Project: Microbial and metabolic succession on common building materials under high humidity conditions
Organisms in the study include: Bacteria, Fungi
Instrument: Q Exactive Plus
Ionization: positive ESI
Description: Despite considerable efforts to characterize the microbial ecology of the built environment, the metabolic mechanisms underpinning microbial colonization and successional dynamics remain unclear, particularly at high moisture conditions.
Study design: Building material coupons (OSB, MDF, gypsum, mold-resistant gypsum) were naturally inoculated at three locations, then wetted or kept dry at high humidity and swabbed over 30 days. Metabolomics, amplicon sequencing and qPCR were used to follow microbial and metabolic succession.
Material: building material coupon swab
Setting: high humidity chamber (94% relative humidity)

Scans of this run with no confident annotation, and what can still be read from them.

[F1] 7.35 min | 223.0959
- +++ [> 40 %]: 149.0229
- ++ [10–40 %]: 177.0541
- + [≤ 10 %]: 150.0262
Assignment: [M+H]+ of C12H14O4, probably Diethyl phthalate, CCOC(=O)c1ccccc1C(=O)OCC. Likely class: Benzene and substituted derivatives. This scan alone may not settle the call. Confidence 0.89.
Candidates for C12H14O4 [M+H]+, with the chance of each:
- 89% Diethyl phthalate, CCOC(=O)c1ccccc1C(=O)OCC
- 11% not listed
Peak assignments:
- 177.0541: C10H9O3+ (C2H6O lost)
- 149.0229: C8H5O3+ (C4H10O lost)

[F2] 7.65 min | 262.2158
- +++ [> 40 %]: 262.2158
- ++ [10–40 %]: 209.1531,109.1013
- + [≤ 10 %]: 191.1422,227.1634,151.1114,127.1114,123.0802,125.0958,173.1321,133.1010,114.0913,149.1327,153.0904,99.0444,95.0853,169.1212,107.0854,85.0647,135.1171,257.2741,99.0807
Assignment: Ion formula C17H28NO+; adduct and structure open. Confidence 0.94.
Peak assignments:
- 262.2158: C17H28NO+ (precursor)
- 191.1422: C13H19O+ (C4H9N lost)
- 173.1321: C13H17+ (C4H11NO lost)
- 151.1114: C10H15O+
- 149.1327: C11H17+
- 135.1171: C10H15+
- 133.1010: C10H13+
- 127.1114: C8H15O+
- 125.0958: C8H13O+
- 123.0802: C8H11O+
- 114.0913: C6H12NO+
- 109.1013: C8H13+
- 107.0854: C8H11+
- 99.0807: C6H11O+
- 95.0853: C7H11+
- 85.0647: C5H9O+

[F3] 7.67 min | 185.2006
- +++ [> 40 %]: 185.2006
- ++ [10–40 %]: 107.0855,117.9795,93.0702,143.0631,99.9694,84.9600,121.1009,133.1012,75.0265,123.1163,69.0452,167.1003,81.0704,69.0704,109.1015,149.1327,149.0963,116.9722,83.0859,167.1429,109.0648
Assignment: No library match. No confident formula. Fragments with one fitting formula: 83.0859 C6H11+, 69.0704 C5H9+.

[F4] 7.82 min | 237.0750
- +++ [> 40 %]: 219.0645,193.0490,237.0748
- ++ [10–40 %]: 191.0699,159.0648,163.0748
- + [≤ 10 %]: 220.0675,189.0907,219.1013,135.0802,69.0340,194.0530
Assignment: [M+H]+ of C12H12O5; best candidate, uncertain: Radicinin, CC=Cc1cc2c(c(=O)o1)C(=O)C(O)C(C)O2. Likely class: Organooxygen compounds. Confidence 0.62.
Candidates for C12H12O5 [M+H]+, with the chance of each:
- 62% Radicinin, CC=Cc1cc2c(c(=O)o1)C(=O)C(O)C(C)O2
- 38% not listed
Peak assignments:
- 237.0748: C12H13O5+ (precursor)
- 219.0645: C12H11O4+ (H2O lost)
- 193.0490: C10H9O4+ (C2H4O lost)
- 191.0699: C11H11O3+ (CH2O2 lost)
- 163.0748: C10H11O2+ (C2H2O3 lost)
- 135.0802: C9H11O+

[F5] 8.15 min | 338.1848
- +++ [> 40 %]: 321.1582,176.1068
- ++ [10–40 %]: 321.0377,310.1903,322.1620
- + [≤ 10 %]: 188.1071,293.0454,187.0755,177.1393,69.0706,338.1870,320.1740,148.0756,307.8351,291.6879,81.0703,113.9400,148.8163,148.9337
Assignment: Likely formula C20H23N3O2 ([M+H]+, ion C20H24N3O2+). Confidence 0.70.
Peak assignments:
- 338.1870: C20H24N3O2+ (precursor)
- 321.1582: C20H21N2O2+ (NH3 lost)
- 310.1903: C19H24N3O+ (CO lost)
- 188.1071: C12H14NO+
- 187.0755: C12H11O2+
- 177.1393: C11H17N2+
- 176.1068: C11H14NO+
- 69.0706: C5H9+

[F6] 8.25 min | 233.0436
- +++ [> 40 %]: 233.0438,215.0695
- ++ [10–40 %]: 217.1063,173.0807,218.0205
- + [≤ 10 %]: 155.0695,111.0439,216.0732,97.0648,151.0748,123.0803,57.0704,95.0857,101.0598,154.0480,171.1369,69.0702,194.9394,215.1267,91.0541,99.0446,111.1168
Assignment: Likely formula C12H8O5 ([M+H]+, ion C12H9O5+).

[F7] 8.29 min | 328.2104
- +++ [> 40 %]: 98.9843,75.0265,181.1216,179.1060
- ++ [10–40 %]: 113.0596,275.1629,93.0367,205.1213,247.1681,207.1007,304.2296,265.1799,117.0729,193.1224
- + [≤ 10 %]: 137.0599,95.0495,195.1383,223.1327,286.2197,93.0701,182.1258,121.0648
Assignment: Ion formula probably C17H30NO5+. This spectrum alone may not be enough to confirm it. Some main peaks are unassigned, so the spectrum may be mixed.

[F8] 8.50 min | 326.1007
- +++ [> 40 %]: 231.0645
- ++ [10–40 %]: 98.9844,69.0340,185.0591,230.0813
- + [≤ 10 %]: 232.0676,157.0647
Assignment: Ion formula probably C18H16NO5+. Confidence 0.66.
Candidates, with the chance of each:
- 12% Pestalamide A, CC(CC(=O)NC(=O)c1coc(Cc2ccccc2)cc1=O)C(=O)O as [M+H-H2O]+
- 7% O=C1CCC(O)=C1NC(=O)c1coc(Cc2ccccc2)cc1=O as [M+H]+ (in silico)
- 81% not listed
Peak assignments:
- 231.0645: C13H11O4+ (C5H5NO lost)
- 230.0813: C13H12NO3+ (C5H4O2 lost)
- 185.0591: C12H9O2+
- 157.0647: C11H9O+
- 69.0340: C4H5O+

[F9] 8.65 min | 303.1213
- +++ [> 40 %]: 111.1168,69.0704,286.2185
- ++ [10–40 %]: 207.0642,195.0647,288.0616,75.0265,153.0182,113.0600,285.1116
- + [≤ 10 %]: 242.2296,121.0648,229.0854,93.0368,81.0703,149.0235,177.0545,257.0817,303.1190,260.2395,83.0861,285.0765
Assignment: Ion formula C17H19O5+; adduct and structure open.

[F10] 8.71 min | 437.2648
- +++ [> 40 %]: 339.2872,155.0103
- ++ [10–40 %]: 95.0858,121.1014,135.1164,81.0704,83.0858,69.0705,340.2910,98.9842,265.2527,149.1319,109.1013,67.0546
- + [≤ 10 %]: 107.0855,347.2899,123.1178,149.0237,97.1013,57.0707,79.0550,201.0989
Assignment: Ion formula C21H42O7P+; adduct and structure open. Confidence 1.00.
Peak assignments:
- 265.2527: C18H33O+
- 155.0103: C3H8O5P+
- 149.1319: C11H17+
- 149.0237: C8H5O3+
- 135.1164: C10H15+
- 121.1014: C9H13+
- 109.1013: C8H13+
- 107.0855: C8H11+
- 98.9842: H4O4P+
- 97.1013: C7H13+
- 95.0858: C7H11+
- 83.0858: C6H11+
- 81.0704: C6H9+
- 79.0550: C6H7+
- 69.0705: C5H9+
- 67.0546: C5H7+
- 57.0707: C4H9+

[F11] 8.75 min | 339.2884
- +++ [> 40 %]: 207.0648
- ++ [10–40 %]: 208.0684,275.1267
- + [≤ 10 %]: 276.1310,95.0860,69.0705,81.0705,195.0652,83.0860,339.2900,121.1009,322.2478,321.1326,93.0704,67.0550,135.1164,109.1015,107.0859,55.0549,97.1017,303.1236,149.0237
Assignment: Ion formula probably C21H39O3+. Some main peaks are unassigned, so the spectrum may be mixed.

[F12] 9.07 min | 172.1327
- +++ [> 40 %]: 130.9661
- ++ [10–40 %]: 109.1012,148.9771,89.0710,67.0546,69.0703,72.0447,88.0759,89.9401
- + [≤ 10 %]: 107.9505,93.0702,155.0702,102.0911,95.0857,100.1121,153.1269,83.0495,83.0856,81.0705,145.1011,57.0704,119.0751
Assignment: Ion formula C9H18NO2+; adduct and structure open. May be an in-source fragment.

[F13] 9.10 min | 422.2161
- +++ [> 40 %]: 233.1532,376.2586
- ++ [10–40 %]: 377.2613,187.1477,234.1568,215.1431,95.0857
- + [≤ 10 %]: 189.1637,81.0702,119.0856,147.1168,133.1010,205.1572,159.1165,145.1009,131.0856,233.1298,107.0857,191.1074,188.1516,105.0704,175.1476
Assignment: Ion formula probably C22H32NO7+. Confidence 0.82.
Peak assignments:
- 233.1532: C15H21O2+
- 215.1431: C15H19O+
- 189.1637: C14H21+
- 187.1477: C14H19+
- 147.1168: C11H15+
- 119.0856: C9H11+
- 95.0857: C7H11+
- 81.0702: C6H9+

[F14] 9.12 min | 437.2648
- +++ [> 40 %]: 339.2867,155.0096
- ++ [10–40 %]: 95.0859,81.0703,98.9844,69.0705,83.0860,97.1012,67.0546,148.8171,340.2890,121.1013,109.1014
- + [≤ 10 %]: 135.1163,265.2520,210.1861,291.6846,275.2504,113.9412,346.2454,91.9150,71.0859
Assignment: Ion formula C21H42O7P+; adduct and structure open. Likely class: Glycerophospholipids. Confidence 1.00.
Peak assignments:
- 265.2520: C18H33O+
- 155.0096: C3H8O5P+
- 135.1163: C10H15+
- 121.1013: C9H13+
- 109.1014: C8H13+
- 98.9844: H4O4P+
- 97.1012: C7H13+
- 95.0859: C7H11+
- 83.0860: C6H11+
- 81.0703: C6H9+
- 71.0859: C5H11+
- 69.0705: C5H9+
- 67.0546: C5H7+

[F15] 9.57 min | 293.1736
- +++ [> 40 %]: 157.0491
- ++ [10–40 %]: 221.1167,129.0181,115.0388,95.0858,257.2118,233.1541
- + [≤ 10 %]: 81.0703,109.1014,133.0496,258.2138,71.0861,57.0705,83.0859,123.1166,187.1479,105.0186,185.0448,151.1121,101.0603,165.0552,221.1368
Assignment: Ion formula probably C17H25O4+. Confidence 0.81.
Peak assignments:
- 233.1541: C15H21O2+ (C2H4O2 lost)
- 221.1167: C13H17O3+ (C4H8O lost)
- 157.0491: C7H9O4+
- 133.0496: C5H9O4+
- 129.0181: C5H5O4+
- 115.0388: C5H7O3+
- 109.1014: C8H13+
- 95.0858: C7H11+
- 83.0859: C6H11+
- 81.0703: C6H9+
- 71.0861: C5H11+
- 57.0705: C4H9+

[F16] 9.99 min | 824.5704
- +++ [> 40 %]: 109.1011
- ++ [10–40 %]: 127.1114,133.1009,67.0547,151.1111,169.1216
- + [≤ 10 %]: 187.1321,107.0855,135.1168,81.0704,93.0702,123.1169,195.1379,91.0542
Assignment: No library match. No confident formula. Fragments with one fitting formula: 135.1168 C10H15+, 133.1009 C10H13+, 127.1114 C8H15O+, 109.1011 C8H13+, 107.0855 C8H11+, 67.0547 C5H7+.

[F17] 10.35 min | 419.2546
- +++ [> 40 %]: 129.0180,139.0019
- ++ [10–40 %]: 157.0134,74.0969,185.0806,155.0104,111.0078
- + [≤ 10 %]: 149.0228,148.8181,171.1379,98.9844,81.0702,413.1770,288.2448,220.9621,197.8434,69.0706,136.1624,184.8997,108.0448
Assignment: Ion formula C26H36NaO3+; adduct and structure open. Another ion of the same compound would help confirm this. Some main peaks are unassigned, so the spectrum may be mixed.

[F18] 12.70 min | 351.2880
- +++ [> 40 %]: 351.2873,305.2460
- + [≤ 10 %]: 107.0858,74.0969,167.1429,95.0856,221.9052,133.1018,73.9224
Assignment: Ion formula probably C22H39O3+. Confidence 0.80.
Candidates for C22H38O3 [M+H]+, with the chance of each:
- 7% CCOC1(OC)CCC2C3CCC4(O)CCCCC4(C)C3CCC21C
- 6% ethyl 7-[(1R,2S)-2-octyl-5-oxocyclopentyl]hept-2-enoate, CCCCCCCCC1CCC(=O)C1CCCCC=CC(=O)OCC
- 4% CCOC(=O)C1(CCCCCCCCCCCCC2(C=O)CC2)CC1
- 4% C=C1CCC(C(C)C)C2C1C1CC(C)C(OCC)CCC(C)(O)C2O1 (in silico)
- 79% not listed
Peak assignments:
- 351.2873: C22H39O3+ (precursor)
- 305.2460: C20H33O2+ (C2H6O lost)
- 167.1429: C11H19O+
- 133.1018: C10H13+
- 107.0858: C8H11+
- 95.0856: C7H11+

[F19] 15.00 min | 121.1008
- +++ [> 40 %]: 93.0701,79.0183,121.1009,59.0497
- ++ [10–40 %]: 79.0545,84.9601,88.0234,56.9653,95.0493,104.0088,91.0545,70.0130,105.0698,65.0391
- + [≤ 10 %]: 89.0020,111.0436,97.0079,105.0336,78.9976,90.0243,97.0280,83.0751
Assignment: Ion formula C9H13+; adduct and structure open. Another ion of the same compound would help confirm this.
